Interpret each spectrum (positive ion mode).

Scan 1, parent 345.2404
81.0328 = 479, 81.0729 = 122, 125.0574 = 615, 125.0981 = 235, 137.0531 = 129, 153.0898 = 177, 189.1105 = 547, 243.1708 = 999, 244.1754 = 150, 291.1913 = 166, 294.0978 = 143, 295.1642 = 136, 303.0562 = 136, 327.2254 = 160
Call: Best ion formula, uncertain: C20H34NaO3+. tR 5.7 min.

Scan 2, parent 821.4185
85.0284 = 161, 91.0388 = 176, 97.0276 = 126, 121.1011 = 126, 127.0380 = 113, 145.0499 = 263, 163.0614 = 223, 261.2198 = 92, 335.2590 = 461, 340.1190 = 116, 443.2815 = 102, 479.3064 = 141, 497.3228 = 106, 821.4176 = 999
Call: Best ion formula, uncertain: C39H65O18+. This scan alone may not settle the call. Confidence 0.81. tR 5.8 min.
Assigned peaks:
  821.4176 precursor
  335.2590 C21H35O3+
  145.0499 C6H9O4+
  127.0380 C6H7O3+
  121.1011 C9H13+
  97.0276 C5H5O2+
  91.0388 C3H7O3+
  85.0284 C4H5O2+
Structure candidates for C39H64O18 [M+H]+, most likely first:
  CC1(C(=O)O)CCCC2(C)C3CCC4(OC5OC(CO)C(O)C(OC6OC(CO)C(O)C(O)C6O)C5OC5OC(CO)C(O)C(O)C5O)CC3(CCC12)CC4(C)C 10%
  C=C1CC2(CC)CCC3C(C)(C(=O)OC4OC(CO)C(O)C(O)C4O)CCCC3(C)C2CC1OCC1OC(CO)C(O)C(O)C1OC1OC(CO)C(O)C(O)C1O 5%
  C=C1CC2(C)CCC3C(C)(C(=O)OC4OC(CO)C(O)C(O)C4O)CCCC3(C)C2CC(OC2OC(CO)C(O)C(O)C2OC2OC(CO)C(O)C(O)C2O)C1C 5%
  something else 80%

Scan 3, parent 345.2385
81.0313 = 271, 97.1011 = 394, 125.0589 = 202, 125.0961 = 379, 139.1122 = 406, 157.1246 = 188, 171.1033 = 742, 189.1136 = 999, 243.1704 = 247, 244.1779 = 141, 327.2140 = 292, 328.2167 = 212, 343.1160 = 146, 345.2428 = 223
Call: Best ion formula, uncertain: C20H34NaO3+. This scan alone may not settle the call. tR 5.8 min.

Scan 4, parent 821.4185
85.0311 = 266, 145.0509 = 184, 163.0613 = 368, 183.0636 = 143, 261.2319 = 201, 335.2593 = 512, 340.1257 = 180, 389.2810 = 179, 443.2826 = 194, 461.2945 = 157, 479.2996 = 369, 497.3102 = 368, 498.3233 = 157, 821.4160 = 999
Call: Likely formula C39H64O18 ([M+H]+, ion C39H65O18+). tR 5.9 min.

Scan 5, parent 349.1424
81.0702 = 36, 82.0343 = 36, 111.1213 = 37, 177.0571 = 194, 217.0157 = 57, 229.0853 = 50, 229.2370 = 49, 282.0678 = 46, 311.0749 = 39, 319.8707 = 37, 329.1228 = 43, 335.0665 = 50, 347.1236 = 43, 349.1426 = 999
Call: Small ions: 81.0702 C6H9+. tR 5.7 min.

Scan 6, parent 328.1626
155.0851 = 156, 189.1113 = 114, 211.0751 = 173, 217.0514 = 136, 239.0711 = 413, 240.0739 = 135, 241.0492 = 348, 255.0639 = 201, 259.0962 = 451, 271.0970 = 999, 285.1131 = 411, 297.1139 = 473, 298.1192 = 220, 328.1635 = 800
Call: Probably not a sample metabolite as such: calcium adduct ion, CaC15H30NO2S+. Confidence 0.56. tR 5.8 min.

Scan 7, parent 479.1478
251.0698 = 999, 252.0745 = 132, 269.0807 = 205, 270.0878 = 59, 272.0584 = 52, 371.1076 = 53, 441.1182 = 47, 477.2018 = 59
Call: The ion is C28H24NaO6+. This scan alone may not settle the call. Confidence 0.91. tR 5.7 min.
Assigned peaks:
  371.1076 C27H15O2+
  269.0807 C16H13O4+
  251.0698 C16H11O3+

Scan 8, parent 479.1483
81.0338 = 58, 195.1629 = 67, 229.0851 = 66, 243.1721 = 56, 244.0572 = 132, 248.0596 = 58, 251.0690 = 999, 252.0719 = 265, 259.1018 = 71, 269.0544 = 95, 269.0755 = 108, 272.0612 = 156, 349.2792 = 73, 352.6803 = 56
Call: The ion is C28H24NaO6+. This scan alone may not settle the call. Confidence 0.91. tR 5.8 min.
Assigned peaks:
  251.0690 C14H12NaO3+
  229.0851 C14H13O3+
  81.0338 C5H5O+

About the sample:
Source: Citrus sinensis
MS platform: maXis 4G
Preparation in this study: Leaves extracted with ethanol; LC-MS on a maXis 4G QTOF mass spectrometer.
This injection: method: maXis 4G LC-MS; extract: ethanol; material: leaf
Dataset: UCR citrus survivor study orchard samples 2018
